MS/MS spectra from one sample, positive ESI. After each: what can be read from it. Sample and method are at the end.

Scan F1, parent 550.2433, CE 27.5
main peaks, > 15 % | 105.0338 [C7H5O+]	550.2427 [precursor]
other peaks, ≤ 15 % | 91.0546 [C7H7+]	95.0496 [C6H7O+]	105.0701 [C8H9+]	143.0855 [C11H11+]	144.0810 [C10H10N+]	155.0856 [C12H11+]	179.0852 [C14H11+]	192.0930	193.1009 [C15H13+]	207.1167 [C16H15+]	209.1323 [C16H17+]	219.1167 [C17H15+]	262.1590 [C19H20N+]	280.1694 [C19H22NO+]	308.1637 [C20H22NO2+]	428.2063 [C24H30NO6+ (loss of C7H6O2)]
-> Tentative composition C31H36NO8+. Estimated probability 0.84.
Chance of each structure for C31H35NO8 [M+H]+: 0.15 C=C1CC23CC4C5C6(C)CC(OC(=O)c7ccccc7)C(OC(C)=O)C57C(C2C(O)C1C(OC(C)=O)C37)N4C6O | 0.85 none of these

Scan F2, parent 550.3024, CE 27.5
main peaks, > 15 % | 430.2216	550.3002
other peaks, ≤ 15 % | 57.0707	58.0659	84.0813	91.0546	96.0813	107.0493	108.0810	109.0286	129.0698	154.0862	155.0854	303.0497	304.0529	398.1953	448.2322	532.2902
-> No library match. Formula: undetermined. By mass alone: 155.0854 C12H11+, 154.0862 C8H12NO2+, 129.0698 C10H9+, 109.0286 C6H5O2+, 108.0810 C7H10N+, 107.0493 C7H7O+, 96.0813 C6H10N+, 91.0546 C7H7+, 84.0813 C5H10N+.

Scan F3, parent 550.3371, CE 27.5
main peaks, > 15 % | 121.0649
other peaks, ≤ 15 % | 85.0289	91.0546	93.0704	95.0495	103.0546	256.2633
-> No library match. Ranked ion formulas (unconfirmed): C30H48NO8+ (score 0.87, explains 93%). Assuming C30H48NO8+: fragment formulas: 256.2633 C16H34NO+, 121.0649 C8H9O+, 103.0546 C8H7+, 93.0704 C7H9+, 91.0546 C7H7+, 85.0289 C4H5O2+.

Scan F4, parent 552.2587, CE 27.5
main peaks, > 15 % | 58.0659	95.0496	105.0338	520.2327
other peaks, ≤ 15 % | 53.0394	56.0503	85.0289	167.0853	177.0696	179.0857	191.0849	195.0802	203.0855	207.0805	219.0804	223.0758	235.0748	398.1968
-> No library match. Ranked ion formulas (unconfirmed): C31H38NO8+ (score 0.69, explains 94%). Assuming C31H38NO8+: peaks explained: 520.2327 C30H34NO7+, 398.1968 C23H28NO5+, 235.0748 C16H11O2+, 223.0758 C15H11O2+, 219.0804 C16H11O+, 207.0805 C15H11O+, 195.0802 C14H11O+, 191.0849 C15H11+, 179.0857 C14H11+, 177.0696 C14H9+, 167.0853 C13H11+, 105.0338 C7H5O+, 95.0496 C6H7O+, 85.0289 C4H5O2+, 58.0659 C3H8N+, 56.0503 C3H6N+. Mass differences fit CH4O to 520.2327.

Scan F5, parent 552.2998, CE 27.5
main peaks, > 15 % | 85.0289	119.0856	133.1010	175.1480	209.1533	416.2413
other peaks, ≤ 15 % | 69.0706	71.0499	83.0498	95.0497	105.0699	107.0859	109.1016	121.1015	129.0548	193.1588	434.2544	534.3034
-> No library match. Ranked ion formulas (unconfirmed): C25H46NO12+ (score 0.42, explains 96%). By mass alone: 133.1010 C10H13+, 129.0548 C6H9O3+, 121.1015 C9H13+, 119.0856 C9H11+, 109.1016 C8H13+, 107.0859 C8H11+, 105.0699 C8H9+, 95.0497 C6H7O+, 85.0289 C4H5O2+, 83.0498 C5H7O+, 71.0499 C4H7O+, 69.0706 C5H9+.

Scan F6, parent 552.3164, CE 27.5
main peaks, > 15 % | 552.3160 [precursor]
other peaks, ≤ 15 % | 58.0659 [C3H8N+]	75.0447 [C3H7O2+]	85.0288 [C4H5O2+]	91.0547 [C7H7+]	108.0811 [C7H10N+]	122.0965 [C8H12N+]	129.0700 [C10H9+]	152.1068 [C9H14NO+]	155.0854 [C12H11+]	159.0803 [C11H11O+]	167.0853 [C13H11+]	184.1121 [C13H14N+]	205.1010 [C16H13+]	219.1165 [C17H15+]	428.2430	460.2689 [C26H38NO6+ (loss of C3H8O3)]	492.2943 [C27H42NO7+ (loss of C2H4O2)]
-> Tentative composition C29H46NO9+. Estimated probability 0.60.

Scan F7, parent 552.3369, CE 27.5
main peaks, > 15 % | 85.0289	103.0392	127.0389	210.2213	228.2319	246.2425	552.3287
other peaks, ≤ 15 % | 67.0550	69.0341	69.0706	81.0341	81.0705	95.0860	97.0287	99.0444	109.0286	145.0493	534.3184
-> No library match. Formula: undetermined. Mass differences fit C12H20O10 to 228.2319. By mass alone: 127.0389 C6H7O3+, 109.0286 C6H5O2+, 103.0392 C4H7O3+, 99.0444 C5H7O2+, 97.0287 C5H5O2+, 95.0860 C7H11+, 85.0289 C4H5O2+, 81.0705 C6H9+, 81.0341 C5H5O+, 69.0706 C5H9+, 69.0341 C4H5O+, 67.0550 C5H7+.

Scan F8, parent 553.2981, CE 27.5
main peaks, > 15 % | 553.2976 [precursor]
other peaks, ≤ 15 % | 67.0549 [C5H7+]	79.0548 [C6H7+]	81.0704 [C6H9+]	83.0108 [C2H4NaO2+]	93.0708 [C7H9+]	95.0111 [C3H4NaO2+]	109.1016 [C8H13+]	185.0424 [C6H10NaO5+]	201.0374 [C6H10NaO6+]	203.0528 [C6H12NaO6+]	259.0788 [C9H16NaO7+]	331.0982	345.1136	359.1324	391.2453 [C21H36NaO5+ (loss of C6H10O5)]	415.1913	483.2212 [C22H36NaO10+ (loss of C5H10)]
-> Ion formula C27H46NaO10+; adduct and structure open. Estimated probability 0.94.

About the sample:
Organism listed for the study: Aconitum carmichaelii
Acquired on: Q Exactive
Title: Reference metabolome of Aconitum carmichaelii, several tissues, redundant spectra removed
